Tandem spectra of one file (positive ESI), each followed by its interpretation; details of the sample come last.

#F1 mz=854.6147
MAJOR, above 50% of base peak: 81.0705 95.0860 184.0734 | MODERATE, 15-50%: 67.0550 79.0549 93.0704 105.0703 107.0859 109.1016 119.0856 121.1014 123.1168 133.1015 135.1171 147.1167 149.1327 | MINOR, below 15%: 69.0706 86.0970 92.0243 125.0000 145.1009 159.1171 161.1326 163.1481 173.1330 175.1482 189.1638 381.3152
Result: Fragments with one fitting formula: 173.1330 C13H17+, 161.1326 C12H17+, 159.1171 C12H15+, 149.1327 C11H17+, 135.1171 C10H15+, 133.1015 C10H13+, 123.1168 C9H15+, 121.1014 C9H13+, 119.0856 C9H11+, 109.1016 C8H13+, 107.0859 C8H11+, 105.0703 C8H9+, 95.0860 C7H11+, 93.0704 C7H9+, 92.0243 C4H2N3+, 86.0970 C5H12N+, 81.0705 C6H9+, 79.0549 C6H7+, 69.0706 C5H9+. Formula: undetermined. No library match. It comes off at 859 s.

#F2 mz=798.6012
MAJOR, above 50% of base peak: 184.0733 [C5H15NO4P+] | MODERATE, 15-50%: 86.0970 [C5H12N+] | MINOR, below 15%: 60.0816 125.0000 [C2H6O4P+] 185.0768 798.6032 [precursor]
Result: Best ion formula, uncertain: C45H85NO8P+. Estimated probability 0.89. It comes off at 886 s.

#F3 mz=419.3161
MAJOR, above 50% of base peak: 71.0863 [C5H11+] 85.1017 [C6H13+] 149.0234 [C8H5O3+] | MODERATE, 15-50%: 57.0708 [C4H9+] | MINOR, below 15%: 79.0506 87.8913 92.0195 92.0244 127.1487 159.0413 175.9318 186.7892 311.8600 374.6867
Result: Likely formula C26H42O4 ([M+H]+, ion C26H43O4+). Estimated probability 0.98. It comes off at 904 s.
Structure candidates for C26H42O4 [M+H]+, most likely first: Diisononyl phthalate, CC(C)CCCCCCOC(=O)c1ccccc1C(=O)OCCCCCCC(C)C, p=0.30; Bis(3,5,5-trimethylhexyl) phthalate, CC(CCOC(=O)c1ccccc1C(=O)OCCC(C)CC(C)(C)C)CC(C)(C)C, p=0.05; bis(2,4-dimethylheptyl) benzene-1,2-dicarboxylate, CCCC(C)CC(C)COC(=O)c1ccccc1C(=O)OCC(C)CC(C)CCC, p=0.03; something else, p=0.62

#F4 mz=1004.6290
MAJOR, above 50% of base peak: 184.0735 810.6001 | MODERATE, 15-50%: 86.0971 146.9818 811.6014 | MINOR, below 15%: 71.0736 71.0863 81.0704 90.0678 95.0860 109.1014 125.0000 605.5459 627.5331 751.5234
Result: Fragments with one fitting formula: 95.0860 C7H11+, 86.0971 C5H12N+. Formula: undetermined. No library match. It comes off at 917 s.

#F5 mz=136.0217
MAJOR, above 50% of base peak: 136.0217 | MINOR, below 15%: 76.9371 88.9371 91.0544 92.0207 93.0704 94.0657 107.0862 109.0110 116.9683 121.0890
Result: Best ion formula, uncertain: C7H6NS+. This spectrum alone may not be enough to confirm it. It comes off at 939 s.

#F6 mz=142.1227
MAJOR, above 50% of base peak: 58.0660 [C3H8N+ (C5H8O lost)] 84.0814 [C5H10N+ (C3H6O lost)] 142.1227 [precursor] | MINOR, below 15%: 71.0612 72.0451 [C3H6NO+ (C5H10 lost)] 83.0863 85.0846 99.0809
Result: Likely formula C8H15NO ([M+H]+, ion C8H16NO+). Estimated probability 0.72. It comes off at 947 s.

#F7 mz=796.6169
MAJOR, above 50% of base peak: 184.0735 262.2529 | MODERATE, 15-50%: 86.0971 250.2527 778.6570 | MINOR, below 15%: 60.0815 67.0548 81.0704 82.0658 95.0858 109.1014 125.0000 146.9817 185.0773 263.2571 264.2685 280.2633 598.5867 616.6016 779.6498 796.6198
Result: Fragments with one fitting formula: 86.0971 C5H12N+, 82.0658 C5H8N+. Formula: undetermined. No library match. It comes off at 951 s.

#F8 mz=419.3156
MAJOR, above 50% of base peak: 71.0863 [C5H11+] 149.0234 [C8H5O3+] | MODERATE, 15-50%: 57.0707 [C4H9+] 85.1020 [C6H13+] | MINOR, below 15%: 51.0459 63.0505 69.0678 127.1480 [C9H19+] 195.0356 409.6753
Result: Likely formula C26H42O4 ([M+H]+, ion C26H43O4+). Likely class: Benzene and substituted derivatives. Estimated probability 0.97. It comes off at 952 s.
Structure candidates for C26H42O4 [M+H]+, most likely first: Diisononyl phthalate, CC(C)CCCCCCOC(=O)c1ccccc1C(=O)OCCCCCCC(C)C, p=0.30; Bis(3,5,5-trimethylhexyl) phthalate, CC(CCOC(=O)c1ccccc1C(=O)OCCC(C)CC(C)(C)C)CC(C)(C)C, p=0.05; bis(2,4-dimethylheptyl) benzene-1,2-dicarboxylate, CCCC(C)CC(C)COC(=O)c1ccccc1C(=O)OCC(C)CC(C)CCC, p=0.03; something else, p=0.62

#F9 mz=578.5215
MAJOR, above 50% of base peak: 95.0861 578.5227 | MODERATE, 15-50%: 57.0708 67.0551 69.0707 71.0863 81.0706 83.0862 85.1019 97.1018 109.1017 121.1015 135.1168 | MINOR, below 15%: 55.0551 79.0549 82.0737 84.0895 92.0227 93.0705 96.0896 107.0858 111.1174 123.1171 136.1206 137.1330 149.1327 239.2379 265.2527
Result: Best ion formula, uncertain: C37H69O4+. It comes off at 956 s.

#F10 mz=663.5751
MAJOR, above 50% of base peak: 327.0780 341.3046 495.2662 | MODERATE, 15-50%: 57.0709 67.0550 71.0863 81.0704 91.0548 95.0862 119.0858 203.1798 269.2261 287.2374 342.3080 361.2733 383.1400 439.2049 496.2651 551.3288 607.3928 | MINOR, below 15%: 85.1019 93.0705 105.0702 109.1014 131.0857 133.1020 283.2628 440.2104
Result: Composition C41H76NO5+; not identified further. The selected precursor is its M+1 isotope peak. It comes off at 956 s.

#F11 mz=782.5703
MAJOR, above 50% of base peak: 184.0733 | MODERATE, 15-50%: 86.0970 [C5H12N+] 264.2683 | MINOR, below 15%: 59.0612 60.0816 [C3H10N+] 69.0706 81.0705 [C6H9+] 92.0232 95.0859 [C7H11+] 125.0001 146.9816 [C2H5NaO4P+] 265.2720 282.2793 [C18H36NO+] 782.5673 [precursor]
Result: Best ion formula, uncertain: C42H82NNaO8P+. Likely class: Glycerophospholipids. A better scan would help confirm this. Estimated probability 0.90. It comes off at 977 s.

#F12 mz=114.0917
MAJOR, above 50% of base peak: 71.0611 114.0916 [precursor] | MODERATE, 15-50%: 55.0187 [C3H3O+ (C3H9N lost)] 56.0503 [C3H6N+ (C3H6O lost)] 58.0660 [C3H8N+ (C3H4O lost)] 88.9372 96.0813 [C6H10N+ (H2O lost)] | MINOR, below 15%: 53.0030 55.0550 [C4H7+ (C2H5NO lost)] 57.0707 [C4H9+ (C2H3NO lost)] 59.0692 68.0501 [C4H6N+ (C2H6O lost)] 69.0340 [C4H5O+ (C2H7N lost)] 69.0456 69.0705 [C5H9+ (CH3NO lost)] 70.0659 [C4H8N+ (C2H4O lost)] 72.0453 [C3H6NO+ (C3H6 lost)] 73.0290 79.0548 [C6H7+ (H2O + NH3 lost)] 83.0862 94.0655 97.0847
Result: Likely formula C6H11NO ([M+H]+, ion C6H12NO+). Estimated probability 0.78. It comes off at 978 s.

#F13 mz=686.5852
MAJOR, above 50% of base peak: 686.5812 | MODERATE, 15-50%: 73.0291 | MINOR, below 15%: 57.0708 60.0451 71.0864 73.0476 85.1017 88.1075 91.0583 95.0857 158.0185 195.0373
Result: Fragments with one fitting formula: 95.0857 C7H11+, 85.1017 C6H13+, 73.0291 C3H5O2+, 60.0451 C2H6NO+. Formula: undetermined. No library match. It comes off at 1004 s.

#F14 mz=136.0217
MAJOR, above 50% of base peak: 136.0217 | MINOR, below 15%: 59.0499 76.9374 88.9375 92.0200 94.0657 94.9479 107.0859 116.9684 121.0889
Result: Formula: undetermined. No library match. It comes off at 1033 s.

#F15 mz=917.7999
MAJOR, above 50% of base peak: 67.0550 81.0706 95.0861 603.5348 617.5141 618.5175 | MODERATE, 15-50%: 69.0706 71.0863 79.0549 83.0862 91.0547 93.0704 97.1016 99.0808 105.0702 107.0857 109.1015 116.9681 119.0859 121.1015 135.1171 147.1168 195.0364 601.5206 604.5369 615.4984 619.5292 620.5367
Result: Best ion formula, uncertain: C57H106NO7+. It comes off at 1046 s.

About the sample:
Mass spectrometer: Q-Exactive MS
Study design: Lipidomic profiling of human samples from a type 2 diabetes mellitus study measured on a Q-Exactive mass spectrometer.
Sample metadata: run type: pooled QC
Dataset: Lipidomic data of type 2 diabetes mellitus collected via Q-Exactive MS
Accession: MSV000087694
